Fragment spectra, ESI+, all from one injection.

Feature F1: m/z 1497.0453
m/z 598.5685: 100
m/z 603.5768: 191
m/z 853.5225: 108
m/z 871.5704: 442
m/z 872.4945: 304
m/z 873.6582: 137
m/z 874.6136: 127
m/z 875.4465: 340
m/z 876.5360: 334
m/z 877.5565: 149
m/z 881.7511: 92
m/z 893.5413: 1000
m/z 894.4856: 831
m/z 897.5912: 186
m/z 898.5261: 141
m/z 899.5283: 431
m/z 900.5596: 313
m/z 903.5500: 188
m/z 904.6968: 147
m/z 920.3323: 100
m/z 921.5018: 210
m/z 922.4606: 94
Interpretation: Tentative composition C81H153NNaO17P2+. Another ion of the same compound would help confirm this. Much of the strong signal is not assigned to this ion. tR 4149 s.

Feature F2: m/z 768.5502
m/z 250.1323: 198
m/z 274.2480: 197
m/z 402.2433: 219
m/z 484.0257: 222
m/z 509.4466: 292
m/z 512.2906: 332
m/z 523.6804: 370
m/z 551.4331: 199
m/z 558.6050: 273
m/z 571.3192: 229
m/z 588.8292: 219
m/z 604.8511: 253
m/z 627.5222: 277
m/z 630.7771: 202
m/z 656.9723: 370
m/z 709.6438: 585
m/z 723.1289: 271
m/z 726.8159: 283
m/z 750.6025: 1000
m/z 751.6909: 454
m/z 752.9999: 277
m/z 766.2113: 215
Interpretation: Tentative composition C43H79NO8P+. A better scan would help confirm this. tR 4155 s.

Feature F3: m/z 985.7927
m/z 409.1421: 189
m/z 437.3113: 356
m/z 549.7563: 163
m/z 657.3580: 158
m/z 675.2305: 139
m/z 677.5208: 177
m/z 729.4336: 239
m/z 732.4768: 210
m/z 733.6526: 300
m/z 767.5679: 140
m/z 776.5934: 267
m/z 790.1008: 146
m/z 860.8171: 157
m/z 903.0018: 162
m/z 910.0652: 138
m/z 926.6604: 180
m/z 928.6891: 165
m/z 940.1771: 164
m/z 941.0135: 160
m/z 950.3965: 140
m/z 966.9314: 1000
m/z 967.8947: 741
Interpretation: Tentative composition C63H105N2O6+. Another ion of the same compound would help confirm this. tR 4164 s.

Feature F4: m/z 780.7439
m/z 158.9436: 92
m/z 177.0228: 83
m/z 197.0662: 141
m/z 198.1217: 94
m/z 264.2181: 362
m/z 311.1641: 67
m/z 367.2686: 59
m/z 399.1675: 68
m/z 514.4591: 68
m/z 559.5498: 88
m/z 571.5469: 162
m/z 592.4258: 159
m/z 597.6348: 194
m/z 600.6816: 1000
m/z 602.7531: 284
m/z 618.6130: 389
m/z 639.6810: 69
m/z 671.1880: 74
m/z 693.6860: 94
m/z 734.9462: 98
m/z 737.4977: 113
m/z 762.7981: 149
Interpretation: Tentative composition C49H98NO5+. A better scan would help confirm this. tR 4172 s.

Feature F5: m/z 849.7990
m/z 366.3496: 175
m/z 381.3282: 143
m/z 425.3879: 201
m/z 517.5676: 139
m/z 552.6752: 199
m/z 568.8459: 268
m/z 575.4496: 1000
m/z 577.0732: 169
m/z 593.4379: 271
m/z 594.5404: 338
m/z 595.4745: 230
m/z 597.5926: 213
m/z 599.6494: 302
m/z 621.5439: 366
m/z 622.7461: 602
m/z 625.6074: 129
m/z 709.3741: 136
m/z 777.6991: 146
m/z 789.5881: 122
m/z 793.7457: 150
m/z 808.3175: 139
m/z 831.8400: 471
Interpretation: Tentative composition C53H105N2O5+. A better scan would help confirm this. tR 4179 s.

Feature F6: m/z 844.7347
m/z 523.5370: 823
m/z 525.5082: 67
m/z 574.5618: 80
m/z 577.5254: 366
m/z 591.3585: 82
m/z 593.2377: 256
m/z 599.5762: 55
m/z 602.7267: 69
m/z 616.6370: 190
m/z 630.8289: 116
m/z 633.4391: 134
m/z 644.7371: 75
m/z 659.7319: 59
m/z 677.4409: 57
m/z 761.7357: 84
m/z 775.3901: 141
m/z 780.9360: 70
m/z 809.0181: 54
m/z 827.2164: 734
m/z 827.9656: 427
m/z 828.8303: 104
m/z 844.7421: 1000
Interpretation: Tentative composition C53H98NO6+. tR 4184 s.

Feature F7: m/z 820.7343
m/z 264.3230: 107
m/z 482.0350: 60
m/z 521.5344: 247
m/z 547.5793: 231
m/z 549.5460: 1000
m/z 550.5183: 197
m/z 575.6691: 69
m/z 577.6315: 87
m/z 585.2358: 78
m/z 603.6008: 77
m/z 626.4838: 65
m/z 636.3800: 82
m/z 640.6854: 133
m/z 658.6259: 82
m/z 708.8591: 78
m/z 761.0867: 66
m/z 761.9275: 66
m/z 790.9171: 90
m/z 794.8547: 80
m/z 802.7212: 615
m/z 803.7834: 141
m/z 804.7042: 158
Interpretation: Tentative composition C51H98NO6+. tR 4186 s.
Fragment ions: 547.5793 C38H75O+; 550.5183 C35H68NO3+; 804.7042 C50H94NO6+ (CH4 lost)

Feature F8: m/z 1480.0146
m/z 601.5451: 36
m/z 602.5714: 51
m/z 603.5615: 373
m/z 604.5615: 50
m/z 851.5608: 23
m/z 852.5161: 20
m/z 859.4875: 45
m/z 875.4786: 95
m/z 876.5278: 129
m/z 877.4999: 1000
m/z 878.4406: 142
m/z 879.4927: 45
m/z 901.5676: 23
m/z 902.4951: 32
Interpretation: Tentative composition C81H150NaO17P2+. A better scan would help confirm this. Much of the strong signal is not assigned to this ion. tR 4192 s.

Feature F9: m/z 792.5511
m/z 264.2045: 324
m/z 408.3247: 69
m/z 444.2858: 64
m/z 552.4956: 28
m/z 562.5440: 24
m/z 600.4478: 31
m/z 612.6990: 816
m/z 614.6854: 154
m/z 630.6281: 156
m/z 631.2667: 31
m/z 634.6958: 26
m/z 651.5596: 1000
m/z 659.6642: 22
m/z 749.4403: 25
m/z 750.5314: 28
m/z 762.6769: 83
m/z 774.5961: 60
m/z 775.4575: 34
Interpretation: Composition C45H79NO8P+; not identified further. A better scan would help confirm this. tR 4195 s.

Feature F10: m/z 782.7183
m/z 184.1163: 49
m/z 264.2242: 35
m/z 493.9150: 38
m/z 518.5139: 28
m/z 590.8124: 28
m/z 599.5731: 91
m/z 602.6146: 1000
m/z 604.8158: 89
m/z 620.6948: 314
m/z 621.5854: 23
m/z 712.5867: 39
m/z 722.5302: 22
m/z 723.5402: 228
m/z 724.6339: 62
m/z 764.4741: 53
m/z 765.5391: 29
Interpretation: Tentative composition C48H96NO6+. A better scan would help confirm this. Much of the strong signal is not assigned to this ion. tR 4197 s.

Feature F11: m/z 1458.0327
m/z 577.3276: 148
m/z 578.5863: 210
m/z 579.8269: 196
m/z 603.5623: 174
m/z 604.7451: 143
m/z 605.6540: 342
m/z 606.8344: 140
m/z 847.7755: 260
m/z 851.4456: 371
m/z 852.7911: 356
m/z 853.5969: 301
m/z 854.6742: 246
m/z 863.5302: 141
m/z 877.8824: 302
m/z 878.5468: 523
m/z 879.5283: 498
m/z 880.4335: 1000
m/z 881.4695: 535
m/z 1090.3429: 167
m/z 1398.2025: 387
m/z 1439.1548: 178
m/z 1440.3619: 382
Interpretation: Tentative composition C81H151O17P2+. Another ion of the same compound would help confirm this. Much of the strong signal is not assigned to this ion. tR 4203 s.

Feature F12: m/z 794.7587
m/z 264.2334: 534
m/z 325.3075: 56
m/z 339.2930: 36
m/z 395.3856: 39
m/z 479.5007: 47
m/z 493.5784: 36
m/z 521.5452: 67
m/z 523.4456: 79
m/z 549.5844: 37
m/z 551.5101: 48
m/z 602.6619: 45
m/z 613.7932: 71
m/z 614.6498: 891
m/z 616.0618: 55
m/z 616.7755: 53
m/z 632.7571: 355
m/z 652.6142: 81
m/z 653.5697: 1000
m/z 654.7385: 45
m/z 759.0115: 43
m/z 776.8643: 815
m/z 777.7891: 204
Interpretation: Tentative composition C50H100NO5+. Much of the strong signal is not assigned to this ion. tR 4209 s.

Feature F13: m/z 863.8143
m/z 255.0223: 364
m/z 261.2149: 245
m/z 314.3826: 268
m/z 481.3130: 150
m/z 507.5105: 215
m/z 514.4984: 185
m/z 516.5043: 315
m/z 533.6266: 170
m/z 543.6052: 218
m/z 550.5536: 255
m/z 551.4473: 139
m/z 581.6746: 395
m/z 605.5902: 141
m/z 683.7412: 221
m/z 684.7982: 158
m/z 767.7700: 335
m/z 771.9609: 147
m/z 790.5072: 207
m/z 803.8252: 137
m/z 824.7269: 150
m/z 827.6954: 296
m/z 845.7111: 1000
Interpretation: Tentative composition C54H107N2O5+. Another ion of the same compound would help confirm this. tR 4213 s.

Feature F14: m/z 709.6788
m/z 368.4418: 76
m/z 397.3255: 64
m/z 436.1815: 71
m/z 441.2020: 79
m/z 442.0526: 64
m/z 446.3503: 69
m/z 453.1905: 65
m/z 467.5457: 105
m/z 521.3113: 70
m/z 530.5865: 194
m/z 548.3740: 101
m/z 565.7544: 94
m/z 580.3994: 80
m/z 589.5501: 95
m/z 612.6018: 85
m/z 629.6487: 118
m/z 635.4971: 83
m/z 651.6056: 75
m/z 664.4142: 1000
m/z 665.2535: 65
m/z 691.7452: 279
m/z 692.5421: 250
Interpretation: Tentative composition C44H89N2O4+. Another ion of the same compound would help confirm this. tR 4219 s.

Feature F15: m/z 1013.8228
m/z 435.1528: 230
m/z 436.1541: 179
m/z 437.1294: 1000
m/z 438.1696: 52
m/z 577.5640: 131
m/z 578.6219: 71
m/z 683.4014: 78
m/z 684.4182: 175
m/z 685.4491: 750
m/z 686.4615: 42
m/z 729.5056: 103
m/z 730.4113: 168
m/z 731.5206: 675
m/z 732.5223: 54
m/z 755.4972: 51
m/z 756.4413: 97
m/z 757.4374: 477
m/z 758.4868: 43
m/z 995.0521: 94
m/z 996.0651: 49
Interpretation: Tentative composition C65H109N2O6+. Another ion of the same compound would help confirm this. tR 4220 s.

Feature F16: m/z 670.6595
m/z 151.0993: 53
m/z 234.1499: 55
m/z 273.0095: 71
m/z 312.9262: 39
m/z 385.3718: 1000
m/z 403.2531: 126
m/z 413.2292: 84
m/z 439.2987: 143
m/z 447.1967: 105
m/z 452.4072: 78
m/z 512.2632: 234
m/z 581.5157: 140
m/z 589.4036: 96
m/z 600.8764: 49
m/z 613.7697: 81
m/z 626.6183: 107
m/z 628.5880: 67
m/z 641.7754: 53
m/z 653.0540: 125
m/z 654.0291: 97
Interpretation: Tentative composition C42H86NO4+. What was isolated is the M+2 isotope of that ion. tR 4223 s.

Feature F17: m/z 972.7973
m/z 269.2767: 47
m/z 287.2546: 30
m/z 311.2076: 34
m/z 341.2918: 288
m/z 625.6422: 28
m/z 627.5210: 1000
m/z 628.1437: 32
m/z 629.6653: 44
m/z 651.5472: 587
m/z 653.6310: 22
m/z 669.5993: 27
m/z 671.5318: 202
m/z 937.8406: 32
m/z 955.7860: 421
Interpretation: Tentative composition C63H106NO6+. tR 4225 s.
Fragment ions: 627.5210 C40H69NO4+•; 651.5472 C47H71O+

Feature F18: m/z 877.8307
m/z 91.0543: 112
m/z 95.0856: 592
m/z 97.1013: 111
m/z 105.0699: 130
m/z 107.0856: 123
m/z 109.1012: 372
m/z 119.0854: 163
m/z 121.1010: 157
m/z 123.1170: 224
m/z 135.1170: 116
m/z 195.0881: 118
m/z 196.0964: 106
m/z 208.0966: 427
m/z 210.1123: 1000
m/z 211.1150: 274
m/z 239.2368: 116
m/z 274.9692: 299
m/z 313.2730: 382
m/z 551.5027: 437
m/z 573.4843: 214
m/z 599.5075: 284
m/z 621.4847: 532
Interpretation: Tentative composition C55H109N2O5+. Another ion of the same compound would help confirm this. tR 4227 s.
Fragment ions: 91.0543 C7H7+; 95.0856 C7H11+; 97.1013 C7H13+; 105.0699 C8H9+; 107.0856 C8H11+; 109.1012 C8H13+; 119.0854 C9H11+; 121.1010 C9H13+; 123.1170 C9H15+; 135.1170 C10H15+; 195.0881 C10H13NO3+•; 196.0964 C10H14NO3+; 208.0966 C11H14NO3+; 210.1123 C11H16NO3+; 239.2368 C16H31O+; 313.2730 C19H37O3+; 551.5027 C35H67O4+

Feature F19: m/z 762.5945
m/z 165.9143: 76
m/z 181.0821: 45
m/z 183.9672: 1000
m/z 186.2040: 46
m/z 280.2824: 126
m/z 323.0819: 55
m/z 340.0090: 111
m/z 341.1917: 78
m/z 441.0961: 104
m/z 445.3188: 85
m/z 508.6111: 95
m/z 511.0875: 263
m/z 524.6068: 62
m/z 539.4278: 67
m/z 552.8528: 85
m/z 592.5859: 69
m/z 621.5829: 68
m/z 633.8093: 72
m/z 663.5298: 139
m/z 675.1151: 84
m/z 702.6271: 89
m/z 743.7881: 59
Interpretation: Tentative composition C42H85NO8P+. A better scan would help confirm this. tR 4232 s.

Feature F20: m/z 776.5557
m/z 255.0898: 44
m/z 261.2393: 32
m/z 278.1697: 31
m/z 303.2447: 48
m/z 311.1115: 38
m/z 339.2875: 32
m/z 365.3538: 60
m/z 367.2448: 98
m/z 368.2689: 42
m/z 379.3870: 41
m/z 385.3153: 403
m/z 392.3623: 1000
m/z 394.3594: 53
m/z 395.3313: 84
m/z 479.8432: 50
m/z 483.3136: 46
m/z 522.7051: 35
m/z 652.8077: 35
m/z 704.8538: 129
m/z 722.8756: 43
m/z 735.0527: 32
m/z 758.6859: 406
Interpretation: Composition C45H79NO7P+; not identified further. A better scan would help confirm this. tR 4235 s.

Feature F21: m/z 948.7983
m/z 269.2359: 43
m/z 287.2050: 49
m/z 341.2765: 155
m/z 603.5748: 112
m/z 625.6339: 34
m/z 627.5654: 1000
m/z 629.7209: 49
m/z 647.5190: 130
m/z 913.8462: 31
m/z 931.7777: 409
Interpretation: Tentative composition C61H106NO6+. tR 4237 s.

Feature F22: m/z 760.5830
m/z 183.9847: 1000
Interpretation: Composition C42H83NO8P+; not identified further. A better scan would help confirm this. Much of the strong signal is not assigned to this ion. tR 4237 s.

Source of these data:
Organism: Mus musculus
Mass spectrometer: LTQ Orbitrap Velos
Sample metadata: extract: MPLEx chloroform/methanol, lipid phase; material: brain cortex; treatment: West Nile virus E218A mutant; method: LC-MS/MS lipidomics, positive mode, C18 150 mm; time: 2 days; strain: C57BL/6J
Data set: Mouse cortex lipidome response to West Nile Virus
Keywords: omics, lipidomics, WNV
